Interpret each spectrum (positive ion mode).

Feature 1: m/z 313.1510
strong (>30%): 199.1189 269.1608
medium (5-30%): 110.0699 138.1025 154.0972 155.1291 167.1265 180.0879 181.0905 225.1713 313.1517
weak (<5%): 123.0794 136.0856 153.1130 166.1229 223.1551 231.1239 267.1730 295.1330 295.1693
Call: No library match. Candidate ion formulas, none certain: C13H21N4O5+ (score 0.28, explains 66%). Neutral losses: CO2 to 269.1608. Small ions: 155.1291 C7H15N4+, 154.0972 C7H12N3O+, 138.1025 C7H12N3+. RT = 127 s

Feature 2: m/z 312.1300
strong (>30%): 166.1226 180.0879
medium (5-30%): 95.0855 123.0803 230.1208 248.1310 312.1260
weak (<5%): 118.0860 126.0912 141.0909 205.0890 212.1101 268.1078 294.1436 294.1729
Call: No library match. Candidate ion formulas, none certain: C12H26NO4S2+ (score 0.16, explains 87%). Neutral losses: C5H8O4 to 180.0879. Small ions: 166.1226 C10H16NO+, 123.0803 C8H11O+, 95.0855 C7H11+. RT = 130 s

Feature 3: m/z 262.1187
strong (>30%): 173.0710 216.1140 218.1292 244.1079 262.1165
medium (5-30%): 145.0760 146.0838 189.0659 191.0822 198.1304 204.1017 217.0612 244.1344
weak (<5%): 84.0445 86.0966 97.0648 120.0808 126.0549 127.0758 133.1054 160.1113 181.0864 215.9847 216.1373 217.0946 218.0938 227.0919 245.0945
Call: Likely formula C13H15N3O3 ([M+H]+, ion C13H16N3O3+). Estimated probability 0.79. RT = 132 s.
Peak formulas, by exact mass: 84.0445 C4H6NO+ | 86.0966 C5H12N+ | 97.0648 C6H9O+ | 120.0808 C8H10N+ | 126.0549 C6H8NO2+ | 127.0758 C7H11O2+ | 145.0760 C9H9N2+ | 146.0838 C9H10N2+• | 160.1113 C11H14N+ | 173.0710 C10H9N2O+ | 181.0864 C10H13O3+ | 189.0659 C10H9N2O2+ | 191.0822 C10H11N2O2+ | 204.1017 C12H14NO2+ | 216.1140 C12H14N3O+ | 217.0612 C11H9N2O3+ | 218.1292 C12H16N3O+ | 244.1079 C13H14N3O2+ | 262.1165 C13H16N3O3+ precursor

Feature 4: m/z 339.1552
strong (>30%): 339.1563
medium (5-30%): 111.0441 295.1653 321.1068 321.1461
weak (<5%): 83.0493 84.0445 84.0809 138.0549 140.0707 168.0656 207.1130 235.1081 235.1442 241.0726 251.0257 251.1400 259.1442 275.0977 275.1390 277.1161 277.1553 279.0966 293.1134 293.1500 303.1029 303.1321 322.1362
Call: Best ion formula, uncertain: C16H23N2O6+. A better scan would help confirm this. Estimated probability 0.89. RT = 133 s.
Peak formulas, by exact mass: 83.0493 C5H7O+ | 84.0445 C4H6NO+ | 84.0809 C5H10N+ | 111.0441 C6H7O2+ | 138.0549 C7H8NO2+ | 140.0707 C7H10NO2+ | 168.0656 C8H10NO3+ | 207.1130 C11H15N2O2+ | 235.1081 C12H15N2O3+ | 235.1442 C13H19N2O2+ | 259.1442 C15H19N2O2+ | 275.1390 C15H19N2O3+ | 277.1553 C15H21N2O3+ | 279.0966 C13H15N2O5+ | 293.1134 C14H17N2O5+ | 293.1500 C15H21N2O4+ | 295.1653 C15H23N2O4+ | 339.1563 C16H23N2O6+ precursor

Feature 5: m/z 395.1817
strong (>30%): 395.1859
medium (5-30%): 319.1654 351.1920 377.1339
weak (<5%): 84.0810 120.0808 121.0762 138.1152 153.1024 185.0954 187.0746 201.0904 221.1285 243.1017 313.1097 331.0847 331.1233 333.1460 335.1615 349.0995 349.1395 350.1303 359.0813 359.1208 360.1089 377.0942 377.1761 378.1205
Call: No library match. No formula scored well. Neutral losses: CO2 to 351.1920. Small ions: 153.1024 C8H13N2O+, 121.0762 C7H9N2+, 120.0808 C8H10N+, 84.0810 C5H10N+. RT = 134 s

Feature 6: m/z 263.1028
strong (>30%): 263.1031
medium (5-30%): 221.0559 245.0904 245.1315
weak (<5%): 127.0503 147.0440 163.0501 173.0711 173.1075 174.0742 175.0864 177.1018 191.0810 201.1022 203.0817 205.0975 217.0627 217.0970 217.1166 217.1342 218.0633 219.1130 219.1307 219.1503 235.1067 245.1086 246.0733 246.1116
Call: Best ion formula, uncertain: C13H15N2O4+. RT = 134 s

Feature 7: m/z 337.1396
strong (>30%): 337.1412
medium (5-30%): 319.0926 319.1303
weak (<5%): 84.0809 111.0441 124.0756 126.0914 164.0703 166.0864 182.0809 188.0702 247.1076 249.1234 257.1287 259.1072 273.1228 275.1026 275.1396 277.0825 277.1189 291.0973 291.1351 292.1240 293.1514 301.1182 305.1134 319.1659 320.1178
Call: Best ion formula, uncertain: C16H21N2O6+. RT = 135 s

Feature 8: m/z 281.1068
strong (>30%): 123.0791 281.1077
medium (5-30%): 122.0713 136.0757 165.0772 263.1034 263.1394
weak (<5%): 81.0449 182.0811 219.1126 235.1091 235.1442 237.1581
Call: Likely formula C12H16N4O2S ([M+H]+, ion C12H17N4O2S+). Estimated probability 0.71. RT = 135 s.
Structure candidates, most likely first: Cc1ncc(Cn2c(C)c(CCO)sc2=O)c(N)n1 as [M+H]+ 0.37 | Cc1ncc(C[n+]2csc(C(O)CO)c2C)c(N)n1 as [M]+ 0.09 | other 0.54
Peak formulas, by exact mass: 81.0449 C4H5N2+ | 122.0713 C6H8N3+ | 123.0791 C6H9N3+• | 136.0757 C8H10NO+ | 165.0772 C7H9N4O+ | 281.1077 C12H17N4O2S+ precursor

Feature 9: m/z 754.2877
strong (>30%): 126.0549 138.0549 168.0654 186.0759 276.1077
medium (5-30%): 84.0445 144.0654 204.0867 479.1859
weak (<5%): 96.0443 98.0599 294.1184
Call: Tentatively CC(=O)NC1C(OC2C(CO)OC(O)C(NC(C)=O)C2OC(C)C(=O)O)OC(CO)C(OC2OC(CO)C(O)C(OC(C)C(=O)O)C2NC(C)=O)C1O or a related isomer (C30H49N3O20, [M+H-H2O]+). Estimated probability 0.52. RT = 138 s.
Structure candidates for C30H49N3O20 [M+H-H2O]+, most likely first: CC(=O)NC1C(OC2C(CO)OC(O)C(NC(C)=O)C2OC(C)C(=O)O)OC(CO)C(OC2OC(CO)C(O)C(OC(C)C(=O)O)C2NC(C)=O)C1O 0.23 | other 0.77
Peak formulas, by exact mass: 84.0445 C4H6NO+ | 98.0599 C5H8NO+ | 126.0549 C6H8NO2+ | 138.0549 C7H8NO2+ | 144.0654 C6H10NO3+ | 168.0654 C8H10NO3+ | 186.0759 C8H12NO4+ | 204.0867 C8H14NO5+ | 276.1077 C11H18NO7+ | 294.1184 C11H20NO8+ | 479.1859 C19H31N2O12+

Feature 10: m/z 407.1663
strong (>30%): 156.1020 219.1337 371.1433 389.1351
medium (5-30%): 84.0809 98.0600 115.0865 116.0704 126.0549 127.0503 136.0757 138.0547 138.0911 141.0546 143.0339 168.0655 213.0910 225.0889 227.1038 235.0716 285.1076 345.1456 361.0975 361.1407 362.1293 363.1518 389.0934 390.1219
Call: Likely formula C16H26N2O10 ([M+H]+, ion C16H27N2O10+). A better scan would help confirm this. Estimated probability 0.74. RT = 139 s.
Peak formulas, by exact mass: 84.0809 C5H10N+ | 98.0600 C5H8NO+ | 115.0865 C5H11N2O+ | 116.0704 C5H10NO2+ | 126.0549 C6H8NO2+ | 127.0503 C5H7N2O2+ | 136.0757 C8H10NO+ | 138.0547 C7H8NO2+ | 138.0911 C8H12NO+ | 141.0546 C7H9O3+ | 143.0339 C6H7O4+ | 156.1020 C8H14NO2+ | 168.0655 C8H10NO3+ | 213.0910 C14H13O2+ | 219.1337 C9H19N2O4+ | 285.1076 C12H17N2O6+ | 363.1518 C15H25NO9+•

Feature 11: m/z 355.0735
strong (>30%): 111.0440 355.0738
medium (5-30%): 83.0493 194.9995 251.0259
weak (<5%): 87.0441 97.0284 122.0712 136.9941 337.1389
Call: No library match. Candidate ion formulas, none certain: C19H16O5P+ (score 0.76, explains 76%); C20H16ClO4+ (score 0.12, explains 76%). If right, neutral C19H15O5P, [M+H]+. If C19H16O5P+: fragment formulas: 111.0440 C6H7O2+, 83.0493 C5H7O+. RT = 140 s

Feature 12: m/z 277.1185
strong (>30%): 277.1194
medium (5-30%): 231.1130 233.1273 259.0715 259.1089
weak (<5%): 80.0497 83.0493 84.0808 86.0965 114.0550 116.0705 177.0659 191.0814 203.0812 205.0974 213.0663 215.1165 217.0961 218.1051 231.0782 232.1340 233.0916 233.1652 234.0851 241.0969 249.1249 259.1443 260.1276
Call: The ion is C14H17N2O4+. A better scan would help confirm this. RT = 140 s

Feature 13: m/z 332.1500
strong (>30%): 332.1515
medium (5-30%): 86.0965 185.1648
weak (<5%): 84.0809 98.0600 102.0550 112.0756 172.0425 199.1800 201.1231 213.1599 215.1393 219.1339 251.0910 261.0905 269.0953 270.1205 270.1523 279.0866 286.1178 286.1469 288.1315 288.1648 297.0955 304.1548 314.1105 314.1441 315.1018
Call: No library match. No formula scored well. Small ions: 102.0550 C4H8NO2+, 86.0965 C5H12N+, 84.0809 C5H10N+. Commonly read as 86.0965 (leucine or isoleucine immonium), though other structures fit. RT = 143 s

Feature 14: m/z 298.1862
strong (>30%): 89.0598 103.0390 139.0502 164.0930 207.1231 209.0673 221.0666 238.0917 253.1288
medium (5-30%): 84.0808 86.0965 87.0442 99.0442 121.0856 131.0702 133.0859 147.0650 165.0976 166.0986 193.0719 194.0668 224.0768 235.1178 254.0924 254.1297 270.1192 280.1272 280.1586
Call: The ion is C12H28NO7+. A better scan would help confirm this. RT = 146 s

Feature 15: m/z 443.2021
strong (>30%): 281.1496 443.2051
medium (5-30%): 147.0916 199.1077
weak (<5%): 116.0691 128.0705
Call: Best ion formula, uncertain: C20H31N2O9+. Estimated probability 0.68. RT = 147 s.
Peak formulas, by exact mass: 147.0916 C9H11N2+ | 199.1077 C9H15N2O3+ | 281.1496 C14H21N2O4+ | 443.2051 C20H31N2O9+ precursor

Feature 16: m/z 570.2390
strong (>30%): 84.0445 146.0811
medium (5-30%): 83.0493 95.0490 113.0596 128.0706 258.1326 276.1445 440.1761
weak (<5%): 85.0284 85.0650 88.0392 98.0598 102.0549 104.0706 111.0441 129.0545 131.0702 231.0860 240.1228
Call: Best ion formula, uncertain: C23H40NO15+. Estimated probability 0.82. RT = 149 s.
Peak formulas, by exact mass: 83.0493 C5H7O+ | 84.0445 C4H6NO+ | 95.0490 C6H7O+ | 113.0596 C6H9O2+ | 128.0706 C6H10NO2+ | 146.0811 C6H12NO3+ | 231.0860 C10H15O6+ | 258.1326 C12H20NO5+ | 276.1445 C12H22NO6+ | 440.1761 C17H30NO12+

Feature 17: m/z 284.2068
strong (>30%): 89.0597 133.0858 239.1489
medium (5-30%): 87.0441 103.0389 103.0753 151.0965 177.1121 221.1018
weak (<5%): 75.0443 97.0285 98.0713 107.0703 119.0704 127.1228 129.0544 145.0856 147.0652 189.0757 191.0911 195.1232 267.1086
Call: [M+NH4]+ of C12H26O6; best candidate, uncertain: 3,6,9,12,15-Pentaoxaheptadecan-1-ol, CCOCCOCCOCCOCCOCCO. Estimated probability 0.52. RT = 150 s.
Structure candidates for C12H26O6 [M+NH4]+, most likely first: 3,6,9,12,15-Pentaoxaheptadecan-1-ol, CCOCCOCCOCCOCCOCCO 0.52 | other 0.48
Peak formulas, by exact mass: 87.0441 C4H7O2+ | 89.0597 C4H9O2+ | 103.0389 C4H7O3+ | 103.0753 C5H11O2+ | 133.0858 C6H13O3+ | 151.0965 C6H15O4+ | 239.1489 C10H23O6+

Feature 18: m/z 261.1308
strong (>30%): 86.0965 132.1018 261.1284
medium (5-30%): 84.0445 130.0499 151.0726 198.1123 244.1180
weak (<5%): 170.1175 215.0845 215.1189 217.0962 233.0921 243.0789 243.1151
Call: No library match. No formula scored well. Small ions: 170.1175 C9H16NO2+, 132.1018 C6H14NO2+, 86.0965 C5H12N+, 84.0445 C4H6NO+. Commonly read as 86.0965 (leucine or isoleucine immonium), 84.0445 (glutamate or glutamine fragment), though other structures fit. RT = 151 s

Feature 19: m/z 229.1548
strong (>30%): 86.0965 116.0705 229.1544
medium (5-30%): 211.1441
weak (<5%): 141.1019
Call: Tentatively H-Ile-Pro-OH, CCC(C)C(N)C(=O)N1CCCC1C(=O)O or a related isomer (C11H20N2O3, [M+H]+). Estimated probability 0.51. RT = 152 s.
Structure candidates for C11H20N2O3 [M+H]+, most likely first: H-Ile-Pro-OH, CCC(C)C(N)C(=O)N1CCCC1C(=O)O 0.18 | Leucylproline, CC(C)CC(N)C(=O)N1CCCC1C(=O)O 0.14 | other 0.68
Peak formulas, by exact mass: 86.0965 C5H12N+ | 116.0705 C5H10NO2+ | 211.1441 C11H19N2O2+ | 229.1544 C11H21N2O3+ precursor

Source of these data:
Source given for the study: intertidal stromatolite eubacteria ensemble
Mass spectrometer: Q Exactive
Material: pool water (dissolved organic matter)
Extract: methanol (100%)
Setting: stromatolite barrage pool
Method: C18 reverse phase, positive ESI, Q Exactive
Site: S10
Study: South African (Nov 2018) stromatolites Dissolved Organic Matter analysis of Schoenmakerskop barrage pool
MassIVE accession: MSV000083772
